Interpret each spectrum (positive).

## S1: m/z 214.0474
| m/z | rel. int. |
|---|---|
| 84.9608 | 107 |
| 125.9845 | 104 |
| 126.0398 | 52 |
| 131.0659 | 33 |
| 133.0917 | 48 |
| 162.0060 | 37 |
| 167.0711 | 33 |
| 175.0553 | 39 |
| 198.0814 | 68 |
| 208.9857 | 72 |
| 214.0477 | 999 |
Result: Ion formula probably C10H9NNaO3+. Another ion of the same compound would help confirm this. Eluted at 2.2 min.

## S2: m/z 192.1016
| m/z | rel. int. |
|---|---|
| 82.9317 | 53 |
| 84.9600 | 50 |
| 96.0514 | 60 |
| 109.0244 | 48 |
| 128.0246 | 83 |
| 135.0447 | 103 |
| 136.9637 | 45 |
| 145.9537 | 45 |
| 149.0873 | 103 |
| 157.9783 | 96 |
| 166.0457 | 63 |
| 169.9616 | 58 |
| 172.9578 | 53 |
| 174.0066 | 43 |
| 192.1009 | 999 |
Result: Ion formula probably C11H14NO2+. Eluted at 2.1 min.

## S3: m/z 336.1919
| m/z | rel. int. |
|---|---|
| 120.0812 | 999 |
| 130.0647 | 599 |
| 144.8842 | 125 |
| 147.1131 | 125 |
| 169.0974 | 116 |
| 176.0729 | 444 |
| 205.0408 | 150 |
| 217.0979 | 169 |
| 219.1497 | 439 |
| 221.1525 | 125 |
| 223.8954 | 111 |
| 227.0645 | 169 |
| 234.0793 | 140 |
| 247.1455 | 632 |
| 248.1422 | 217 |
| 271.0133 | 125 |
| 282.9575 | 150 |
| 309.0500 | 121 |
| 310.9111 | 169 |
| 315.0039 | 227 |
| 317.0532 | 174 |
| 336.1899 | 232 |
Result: C17H26N3O4+; most likely C17H25N3O4 as [M+H]+. No structure assigned. Confidence 0.78. Eluted at 1.9 min.
Possible structures for C17H25N3O4 [M+H]+ (probability): Phe-Val-Ala, CC(NC(=O)C(NC(=O)C(N)Cc1ccccc1)C(C)C)C(=O)O: 20%; CC(C)C(NC(=O)C(N)Cc1ccccc1)C(=O)NCCC(=O)O (in silico): 3%; other: 77%

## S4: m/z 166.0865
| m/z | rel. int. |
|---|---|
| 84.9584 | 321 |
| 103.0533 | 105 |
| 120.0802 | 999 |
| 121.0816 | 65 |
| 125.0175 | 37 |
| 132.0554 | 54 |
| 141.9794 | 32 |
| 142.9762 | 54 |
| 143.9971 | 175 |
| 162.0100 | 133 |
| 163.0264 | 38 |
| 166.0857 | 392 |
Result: Mass differences fit CH2O2 to 120.0802. Likely Phenylalanine, NC(Cc1ccccc1)C(=O)O (C9H11NO2, [M+H]+). Class: Carboxylic acids and derivatives. This scan alone may not settle the call. Confidence 0.85. Eluted at 0.5 min.
Possible structures for C9H11NO2 [M+H]+ (probability): Phenylalanine, NC(Cc1ccccc1)C(=O)O: 85%; other: 15%

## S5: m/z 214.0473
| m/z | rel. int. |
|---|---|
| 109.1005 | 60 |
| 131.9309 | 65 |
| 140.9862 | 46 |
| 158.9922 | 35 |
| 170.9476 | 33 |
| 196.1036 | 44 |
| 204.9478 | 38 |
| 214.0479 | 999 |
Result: Ion formula probably C10H9NNaO3+. Another ion of the same compound would help confirm this. Eluted at 2.2 min.

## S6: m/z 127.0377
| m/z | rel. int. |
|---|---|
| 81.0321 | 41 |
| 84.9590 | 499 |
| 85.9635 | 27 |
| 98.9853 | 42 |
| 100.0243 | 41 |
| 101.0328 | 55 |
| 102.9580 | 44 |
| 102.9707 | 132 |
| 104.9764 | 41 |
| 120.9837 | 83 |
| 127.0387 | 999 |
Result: Likely inorganic or metal-containing ion. Confidence 0.80. Eluted at 0.6 min.

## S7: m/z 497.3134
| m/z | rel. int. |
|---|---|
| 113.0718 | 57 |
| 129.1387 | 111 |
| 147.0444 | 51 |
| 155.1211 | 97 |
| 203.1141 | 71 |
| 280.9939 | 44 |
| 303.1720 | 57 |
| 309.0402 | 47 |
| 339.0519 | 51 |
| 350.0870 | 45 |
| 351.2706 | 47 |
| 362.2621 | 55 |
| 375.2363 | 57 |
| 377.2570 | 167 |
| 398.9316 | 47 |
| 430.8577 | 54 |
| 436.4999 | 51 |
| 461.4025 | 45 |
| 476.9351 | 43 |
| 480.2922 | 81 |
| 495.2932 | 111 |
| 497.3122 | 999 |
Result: Small ions: 129.1387 C7H17N2+, 113.0718 C5H9N2O+. Eluted at 2.1 min.

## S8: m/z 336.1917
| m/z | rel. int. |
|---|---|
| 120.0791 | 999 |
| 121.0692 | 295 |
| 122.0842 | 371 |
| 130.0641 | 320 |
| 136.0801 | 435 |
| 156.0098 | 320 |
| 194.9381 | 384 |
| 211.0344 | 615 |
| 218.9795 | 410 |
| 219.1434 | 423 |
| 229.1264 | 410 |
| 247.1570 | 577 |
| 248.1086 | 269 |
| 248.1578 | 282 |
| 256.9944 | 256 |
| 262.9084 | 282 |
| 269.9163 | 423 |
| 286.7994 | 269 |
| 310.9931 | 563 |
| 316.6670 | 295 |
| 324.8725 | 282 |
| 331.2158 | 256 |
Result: The ion is C17H26N3O4+. This scan alone may not settle the call. Some main peaks are unassigned, so the spectrum may be mixed. Eluted at 1.9 min.

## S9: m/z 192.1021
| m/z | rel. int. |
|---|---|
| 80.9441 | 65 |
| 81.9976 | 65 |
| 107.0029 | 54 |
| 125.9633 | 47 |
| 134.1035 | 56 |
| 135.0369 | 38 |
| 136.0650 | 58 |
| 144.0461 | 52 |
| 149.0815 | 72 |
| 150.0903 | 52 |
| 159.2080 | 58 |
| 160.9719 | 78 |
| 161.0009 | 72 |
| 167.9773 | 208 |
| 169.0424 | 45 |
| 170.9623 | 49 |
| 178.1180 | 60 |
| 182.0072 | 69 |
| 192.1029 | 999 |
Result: Mass differences fit C2H2O to 150.0903. The ion is C11H14NO2+. This scan alone may not settle the call. Eluted at 2.0 min.

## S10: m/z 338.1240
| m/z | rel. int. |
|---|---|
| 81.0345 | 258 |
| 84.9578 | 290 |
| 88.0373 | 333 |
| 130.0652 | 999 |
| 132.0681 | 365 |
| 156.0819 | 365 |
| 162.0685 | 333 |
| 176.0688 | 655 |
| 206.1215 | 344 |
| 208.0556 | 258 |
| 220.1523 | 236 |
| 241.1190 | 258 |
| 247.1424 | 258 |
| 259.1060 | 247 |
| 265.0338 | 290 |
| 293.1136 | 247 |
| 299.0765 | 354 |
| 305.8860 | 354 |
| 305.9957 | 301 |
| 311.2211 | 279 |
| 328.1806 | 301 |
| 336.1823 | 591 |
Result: Ion formula probably C16H20NO7+. This scan alone may not settle the call. Eluted at 1.9 min.

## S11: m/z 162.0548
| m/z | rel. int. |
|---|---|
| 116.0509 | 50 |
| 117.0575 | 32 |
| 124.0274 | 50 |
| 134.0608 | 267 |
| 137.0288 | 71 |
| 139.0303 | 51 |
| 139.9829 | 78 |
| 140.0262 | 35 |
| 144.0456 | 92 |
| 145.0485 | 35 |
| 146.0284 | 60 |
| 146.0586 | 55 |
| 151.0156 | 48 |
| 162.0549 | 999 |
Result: Mass differences fit CO to 134.0608. The ion is C9H8NO2+. May be an in-source fragment. Eluted at 1.5 min.

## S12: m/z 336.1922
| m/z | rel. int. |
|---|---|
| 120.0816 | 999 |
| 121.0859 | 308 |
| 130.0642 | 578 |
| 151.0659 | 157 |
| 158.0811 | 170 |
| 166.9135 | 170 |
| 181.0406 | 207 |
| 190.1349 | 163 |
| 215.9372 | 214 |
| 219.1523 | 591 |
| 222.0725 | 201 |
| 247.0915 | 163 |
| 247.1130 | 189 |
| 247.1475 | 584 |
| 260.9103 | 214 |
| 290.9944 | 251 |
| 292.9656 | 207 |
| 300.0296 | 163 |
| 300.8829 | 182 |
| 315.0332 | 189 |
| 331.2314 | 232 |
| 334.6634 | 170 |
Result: Mass differences fit C6H10O4 to 190.1349. Ion formula probably C17H26N3O4+. Some main peaks are unassigned, so the spectrum may be mixed. Eluted at 1.9 min.

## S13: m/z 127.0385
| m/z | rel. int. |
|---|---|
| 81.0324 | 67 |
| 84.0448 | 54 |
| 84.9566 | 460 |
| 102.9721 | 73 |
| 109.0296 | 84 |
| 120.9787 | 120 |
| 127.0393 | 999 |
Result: Mass differences fit CH2O2 to 81.0324. Ion formula probably C6H7O3+. Eluted at 0.7 min.

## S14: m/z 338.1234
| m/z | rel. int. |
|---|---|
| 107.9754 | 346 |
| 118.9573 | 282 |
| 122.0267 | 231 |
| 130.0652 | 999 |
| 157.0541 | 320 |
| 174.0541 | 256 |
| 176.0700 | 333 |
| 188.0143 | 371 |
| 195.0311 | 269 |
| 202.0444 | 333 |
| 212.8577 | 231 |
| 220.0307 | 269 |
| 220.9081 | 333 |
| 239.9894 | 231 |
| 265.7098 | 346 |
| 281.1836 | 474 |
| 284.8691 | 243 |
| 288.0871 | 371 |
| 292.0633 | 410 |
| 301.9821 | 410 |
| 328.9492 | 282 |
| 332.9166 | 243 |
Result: Mass differences fit C6H10O5 to 176.0700. Ion formula probably C16H20NO7+. This scan alone may not settle the call. Eluted at 1.7 min.

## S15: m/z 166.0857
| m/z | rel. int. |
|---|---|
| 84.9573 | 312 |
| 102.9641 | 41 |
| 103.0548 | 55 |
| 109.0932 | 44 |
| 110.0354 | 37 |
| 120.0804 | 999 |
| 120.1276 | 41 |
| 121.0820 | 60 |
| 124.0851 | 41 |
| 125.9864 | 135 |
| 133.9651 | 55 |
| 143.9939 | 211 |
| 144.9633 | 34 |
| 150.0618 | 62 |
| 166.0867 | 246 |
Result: Mass differences fit CH2O2 to 120.0804. Likely Phenylalanine, NC(Cc1ccccc1)C(=O)O (C9H11NO2, [M+H]+). This scan alone may not settle the call. Confidence 0.82. Eluted at 0.6 min.
Possible structures for C9H11NO2 [M+H]+ (probability): Phenylalanine, NC(Cc1ccccc1)C(=O)O: 82%; other: 18%

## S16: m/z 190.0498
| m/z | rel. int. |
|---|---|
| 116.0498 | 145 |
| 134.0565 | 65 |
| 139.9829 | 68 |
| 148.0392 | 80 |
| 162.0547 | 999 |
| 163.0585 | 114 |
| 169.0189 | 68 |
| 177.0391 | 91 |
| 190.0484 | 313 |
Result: Mass differences fit CO to 162.0547, C2H2O3 to 116.0498. C10H8NO3+; most likely C10H7NO3 as [M+H]+. No structure assigned. Confidence 0.83. Eluted at 1.6 min.
Possible structures for C10H7NO3 [M+H]+ (probability): Kynurenic acid, O=C(O)c1cc(=O)c2ccccc2[nH]1: 13%; other: 87%

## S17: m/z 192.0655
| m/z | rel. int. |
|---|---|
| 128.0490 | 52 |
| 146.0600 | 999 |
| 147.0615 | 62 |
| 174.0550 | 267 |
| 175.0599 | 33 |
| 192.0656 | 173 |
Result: Mass differences fit H2O to 174.0550, CH2O2 to 146.0600. Likely (2-oxo-2,3-dihydro-1H-indol-3-yl)acetic acid, O=C(O)CC1C(O)=Nc2ccccc21 (C10H9NO3, [M+H]+). Class: Indoles and derivatives. Confidence 0.78. Eluted at 2.1 min.
Possible structures for C10H9NO3 [M+H]+ (probability): (2-oxo-2,3-dihydro-1H-indol-3-yl)acetic acid, O=C(O)CC1C(O)=Nc2ccccc21: 78%; 4-hydroxy-1,2-dihydroquinoline-2-carboxylic acid, O=C(O)C1C=C(O)c2ccccc2N1: 3%; other: 19%

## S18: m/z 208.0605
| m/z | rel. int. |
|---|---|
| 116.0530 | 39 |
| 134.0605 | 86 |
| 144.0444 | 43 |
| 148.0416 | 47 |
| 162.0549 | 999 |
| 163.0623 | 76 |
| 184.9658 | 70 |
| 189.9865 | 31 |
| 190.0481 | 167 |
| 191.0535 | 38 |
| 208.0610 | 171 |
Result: Mass differences fit CH2O2 to 162.0549. C10H10NO4+; most likely C10H9NO4 as [M+H]+. No structure assigned. This scan alone may not settle the call. Confidence 0.88. Eluted at 1.5 min.

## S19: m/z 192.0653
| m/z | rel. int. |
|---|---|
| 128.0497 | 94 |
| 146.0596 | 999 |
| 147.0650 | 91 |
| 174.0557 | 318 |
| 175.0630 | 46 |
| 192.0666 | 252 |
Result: Mass differences fit H2O to 174.0557, CH2O2 to 146.0596. Likely (2-oxo-2,3-dihydro-1H-indol-3-yl)acetic acid, O=C(O)CC1C(O)=Nc2ccccc21 (C10H9NO3, [M+H]+). Class: Indoles and derivatives. Confidence 0.77. Eluted at 2.1 min.
Possible structures for C10H9NO3 [M+H]+ (probability): (2-oxo-2,3-dihydro-1H-indol-3-yl)acetic acid, O=C(O)CC1C(O)=Nc2ccccc21: 77%; 4-hydroxy-1,2-dihydroquinoline-2-carboxylic acid, O=C(O)C1C=C(O)c2ccccc2N1: 3%; other: 20%

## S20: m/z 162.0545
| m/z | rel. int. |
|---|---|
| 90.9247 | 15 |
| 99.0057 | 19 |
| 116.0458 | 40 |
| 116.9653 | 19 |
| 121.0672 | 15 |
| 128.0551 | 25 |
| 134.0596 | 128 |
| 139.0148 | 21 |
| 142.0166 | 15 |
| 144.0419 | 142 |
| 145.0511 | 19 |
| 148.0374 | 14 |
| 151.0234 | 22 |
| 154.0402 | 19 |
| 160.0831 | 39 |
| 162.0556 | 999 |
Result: Mass differences fit CO to 134.0596. Ion formula probably C9H8NO2+. This scan alone may not settle the call. Eluted at 1.5 min.

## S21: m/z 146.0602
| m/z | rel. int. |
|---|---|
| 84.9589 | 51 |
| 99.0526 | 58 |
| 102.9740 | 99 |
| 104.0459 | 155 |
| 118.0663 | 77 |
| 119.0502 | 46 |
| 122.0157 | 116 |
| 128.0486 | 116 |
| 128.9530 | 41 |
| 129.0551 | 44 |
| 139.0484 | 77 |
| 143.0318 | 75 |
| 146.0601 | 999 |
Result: Mass differences fit H2O to 128.0486, HCN to 119.0502, CO to 118.0663. Ion formula probably C9H8NO+. May be an in-source fragment. Eluted at 2.1 min.

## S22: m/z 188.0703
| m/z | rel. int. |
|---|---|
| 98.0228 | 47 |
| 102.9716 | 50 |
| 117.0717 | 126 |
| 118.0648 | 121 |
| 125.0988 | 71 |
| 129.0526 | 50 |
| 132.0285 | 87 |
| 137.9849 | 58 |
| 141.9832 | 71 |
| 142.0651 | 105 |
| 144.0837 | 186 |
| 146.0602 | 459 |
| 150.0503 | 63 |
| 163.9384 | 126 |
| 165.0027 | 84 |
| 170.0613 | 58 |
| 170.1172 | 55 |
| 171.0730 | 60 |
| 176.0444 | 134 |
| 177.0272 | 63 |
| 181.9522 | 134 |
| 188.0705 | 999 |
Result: Mass differences fit C2H2O to 146.0602, CH2O2 to 142.0651. The ion is C11H10NO2+. Eluted at 0.9 min.

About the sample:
Organism: Homo sapiens
Mass spectrometer: impact
Study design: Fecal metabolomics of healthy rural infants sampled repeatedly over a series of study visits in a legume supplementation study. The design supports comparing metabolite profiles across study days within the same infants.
Sample metadata: method: C18 reverse phase, ESI positive, Maxis Impact HD; extract: ethanol-water (9:1); material: feces; clinical group: healthy; time: day 12
Project: Malawi Legume Study
MassIVE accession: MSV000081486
